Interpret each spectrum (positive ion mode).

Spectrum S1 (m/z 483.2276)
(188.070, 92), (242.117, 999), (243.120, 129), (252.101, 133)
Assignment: The ion at 242.117 would be the monomer if this is a proton-bound dimer. No confident formula. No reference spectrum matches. Observed at 5.1 min.

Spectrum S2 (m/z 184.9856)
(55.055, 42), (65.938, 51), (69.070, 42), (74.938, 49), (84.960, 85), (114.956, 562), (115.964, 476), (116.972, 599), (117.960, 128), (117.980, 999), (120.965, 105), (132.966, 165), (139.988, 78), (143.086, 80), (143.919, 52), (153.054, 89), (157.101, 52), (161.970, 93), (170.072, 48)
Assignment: Reads as inorganic or metal-containing ion. Observed at 5.2 min.

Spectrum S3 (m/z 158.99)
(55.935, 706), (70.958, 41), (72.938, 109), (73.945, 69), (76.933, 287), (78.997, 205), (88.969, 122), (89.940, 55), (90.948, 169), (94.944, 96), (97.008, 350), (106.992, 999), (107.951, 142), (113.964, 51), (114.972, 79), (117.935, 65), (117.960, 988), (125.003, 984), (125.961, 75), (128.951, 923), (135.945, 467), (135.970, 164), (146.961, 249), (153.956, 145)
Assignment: Reads as inorganic or metal-containing ion. Observed at 5.2 min.

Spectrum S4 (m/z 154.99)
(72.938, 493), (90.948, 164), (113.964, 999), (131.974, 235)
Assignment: Reads as inorganic or metal-containing ion. Observed at 5.2 min.

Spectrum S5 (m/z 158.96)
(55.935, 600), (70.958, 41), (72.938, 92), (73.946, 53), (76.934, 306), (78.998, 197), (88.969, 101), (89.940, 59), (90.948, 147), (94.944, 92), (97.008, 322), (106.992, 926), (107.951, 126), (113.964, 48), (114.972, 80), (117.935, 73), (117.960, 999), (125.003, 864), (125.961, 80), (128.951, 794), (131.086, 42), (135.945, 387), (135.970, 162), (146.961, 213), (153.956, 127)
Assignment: Probably not a sample metabolite as such: calcium adduct ion, CaC4H2NO2Na+. Observed at 5.2 min.

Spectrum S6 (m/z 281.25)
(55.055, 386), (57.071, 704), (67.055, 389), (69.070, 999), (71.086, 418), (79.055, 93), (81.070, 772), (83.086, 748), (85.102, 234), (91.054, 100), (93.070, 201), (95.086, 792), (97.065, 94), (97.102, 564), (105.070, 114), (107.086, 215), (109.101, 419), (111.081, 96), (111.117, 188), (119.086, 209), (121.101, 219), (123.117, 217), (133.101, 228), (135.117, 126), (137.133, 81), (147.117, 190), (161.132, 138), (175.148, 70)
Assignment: Low-mass fragments fit 81.070 C6H9+, 79.055 C6H7+, 71.086 C5H11+. No confident formula. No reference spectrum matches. Observed at 5.2 min.

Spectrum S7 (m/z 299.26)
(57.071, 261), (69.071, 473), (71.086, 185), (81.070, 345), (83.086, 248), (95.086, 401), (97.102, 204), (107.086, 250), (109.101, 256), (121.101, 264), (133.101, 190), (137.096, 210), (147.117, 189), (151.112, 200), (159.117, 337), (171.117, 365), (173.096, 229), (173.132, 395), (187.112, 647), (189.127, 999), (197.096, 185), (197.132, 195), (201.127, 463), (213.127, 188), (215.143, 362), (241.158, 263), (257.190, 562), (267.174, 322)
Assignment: Low-mass fragments fit 109.101 C8H13+, 97.102 C7H13+, 95.086 C7H11+, 83.086 C6H11+, 81.070 C6H9+, 71.086 C5H11+. No confident formula. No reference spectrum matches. Observed at 5.2 min.

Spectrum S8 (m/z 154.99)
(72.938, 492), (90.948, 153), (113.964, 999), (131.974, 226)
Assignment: Reads as inorganic or metal-containing ion. Observed at 5.2 min.

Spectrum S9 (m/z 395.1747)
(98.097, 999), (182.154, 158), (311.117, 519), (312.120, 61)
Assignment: Low-mass fragments fit 98.097 C6H12N+. No confident formula. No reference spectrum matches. Observed at 5.3 min.

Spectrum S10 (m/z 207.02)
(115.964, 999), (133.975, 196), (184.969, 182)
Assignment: Reads as inorganic or metal-containing ion. Observed at 5.3 min.

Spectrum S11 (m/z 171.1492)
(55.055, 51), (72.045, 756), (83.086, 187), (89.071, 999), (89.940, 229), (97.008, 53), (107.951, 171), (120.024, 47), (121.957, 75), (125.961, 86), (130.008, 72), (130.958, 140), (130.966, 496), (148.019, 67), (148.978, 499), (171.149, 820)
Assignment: Low-mass fragments fit 89.071 C3H9N2O+, 83.086 C6H11+, 72.045 C3H6NO+. No confident formula. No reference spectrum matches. Observed at 5.3 min.

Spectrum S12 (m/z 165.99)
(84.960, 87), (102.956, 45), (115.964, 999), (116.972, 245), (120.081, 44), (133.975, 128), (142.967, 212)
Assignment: Reads as inorganic or metal-containing ion. Observed at 5.3 min.

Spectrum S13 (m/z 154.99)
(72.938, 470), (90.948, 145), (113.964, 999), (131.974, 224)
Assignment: Reads as inorganic or metal-containing ion. Observed at 5.3 min.

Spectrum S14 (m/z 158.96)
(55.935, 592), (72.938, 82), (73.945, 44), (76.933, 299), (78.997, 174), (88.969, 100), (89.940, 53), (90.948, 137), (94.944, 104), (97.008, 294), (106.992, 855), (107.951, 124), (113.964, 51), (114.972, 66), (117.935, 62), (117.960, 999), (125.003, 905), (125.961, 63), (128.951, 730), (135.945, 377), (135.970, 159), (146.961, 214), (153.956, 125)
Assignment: Probably not a sample metabolite as such: calcium adduct ion, CaC4H2NO2Na+. Observed at 5.3 min.

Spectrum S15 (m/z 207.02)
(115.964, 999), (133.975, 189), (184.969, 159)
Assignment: Reads as inorganic or metal-containing ion. Observed at 5.3 min.

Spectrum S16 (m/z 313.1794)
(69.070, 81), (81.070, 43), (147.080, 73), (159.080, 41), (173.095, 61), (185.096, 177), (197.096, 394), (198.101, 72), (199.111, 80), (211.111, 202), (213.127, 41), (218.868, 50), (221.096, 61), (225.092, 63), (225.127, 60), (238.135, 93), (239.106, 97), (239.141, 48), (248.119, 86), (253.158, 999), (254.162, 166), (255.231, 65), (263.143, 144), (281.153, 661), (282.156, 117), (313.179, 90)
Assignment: Low-mass fragments fit 69.070 C5H9+. No confident formula. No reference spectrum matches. Observed at 5.3 min.

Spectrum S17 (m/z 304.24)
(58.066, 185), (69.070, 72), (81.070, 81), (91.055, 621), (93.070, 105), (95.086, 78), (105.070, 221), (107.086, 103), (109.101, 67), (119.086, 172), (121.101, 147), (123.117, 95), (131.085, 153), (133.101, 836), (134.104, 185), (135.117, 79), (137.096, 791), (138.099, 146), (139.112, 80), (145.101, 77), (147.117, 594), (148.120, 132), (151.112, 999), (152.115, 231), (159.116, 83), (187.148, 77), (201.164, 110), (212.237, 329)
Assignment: Low-mass fragments fit 151.112 C10H15O+, 147.117 C11H15+, 145.101 C11H13+, 139.112 C9H15O+, 137.096 C9H13O+, 135.117 C10H15+, 133.101 C10H13+, 131.085 C10H11+, 123.117 C9H15+, 121.101 C9H13+, 119.086 C9H11+, 109.101 C8H13+, 107.086 C8H11+, 105.070 C8H9+, 95.086 C7H11+, 93.070 C7H9+, 91.055 C7H7+, 81.070 C6H9+, 69.070 C5H9+. Often a marker: 91.055 (benzyl or tropylium); isomers are possible. No confident formula. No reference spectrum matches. Observed at 5.3 min.

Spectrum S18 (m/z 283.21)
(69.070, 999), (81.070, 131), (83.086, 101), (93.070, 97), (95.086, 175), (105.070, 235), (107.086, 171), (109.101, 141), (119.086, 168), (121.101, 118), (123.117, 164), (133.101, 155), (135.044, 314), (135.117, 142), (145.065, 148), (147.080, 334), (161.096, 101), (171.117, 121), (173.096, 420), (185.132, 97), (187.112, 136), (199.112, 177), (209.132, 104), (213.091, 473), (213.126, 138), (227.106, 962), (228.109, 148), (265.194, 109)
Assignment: Low-mass fragments fit 135.117 C10H15+, 123.117 C9H15+, 121.101 C9H13+, 109.101 C8H13+, 107.086 C8H11+, 95.086 C7H11+, 93.070 C7H9+, 83.086 C6H11+, 81.070 C6H9+, 69.070 C5H9+. No confident formula. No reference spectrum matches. Observed at 5.3 min.

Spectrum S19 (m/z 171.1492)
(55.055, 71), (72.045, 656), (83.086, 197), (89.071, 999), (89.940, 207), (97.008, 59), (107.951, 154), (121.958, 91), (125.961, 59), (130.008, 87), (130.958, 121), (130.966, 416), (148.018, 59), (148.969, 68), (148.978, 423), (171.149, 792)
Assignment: Low-mass fragments fit 89.071 C3H9N2O+, 83.086 C6H11+, 72.045 C3H6NO+. No confident formula. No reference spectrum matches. Observed at 5.3 min.

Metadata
Source: Euphorbiaceae
Acquired on: Q-Exactive Plus
Preparation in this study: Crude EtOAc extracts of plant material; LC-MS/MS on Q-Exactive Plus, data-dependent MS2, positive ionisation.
Sample metadata: method: Q-Exactive Plus, ddMS2, positive mode; setting: New Caledonia; extract: ethyl acetate; material: plant crude extract
Title: New Caledonian Euphorbiaceae part2
